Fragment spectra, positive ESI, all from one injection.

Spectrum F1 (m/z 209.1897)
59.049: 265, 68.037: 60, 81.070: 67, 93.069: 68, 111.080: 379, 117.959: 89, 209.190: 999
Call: Small ions: 59.049 C3H7O+. Eluted at 685 s.

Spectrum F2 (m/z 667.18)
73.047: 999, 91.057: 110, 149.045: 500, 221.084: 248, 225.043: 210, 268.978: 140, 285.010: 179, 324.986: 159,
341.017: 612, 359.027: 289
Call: Reads as siloxane background ion. Confidence 0.95. Eluted at 770 s.

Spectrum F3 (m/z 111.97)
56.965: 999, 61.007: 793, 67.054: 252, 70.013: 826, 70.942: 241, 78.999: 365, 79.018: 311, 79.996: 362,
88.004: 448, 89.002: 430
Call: Unassigned. Eluted at 898 s.

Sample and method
Organisms in the study include: Bacteria, Fungi
Instrument: Q Exactive Plus
Sample: material: surface swab extract (ethanol) of wetted wood coupon; extract: ethanol swab extract; method: reverse phase LC-MS/MS, Q Exactive Plus
Title: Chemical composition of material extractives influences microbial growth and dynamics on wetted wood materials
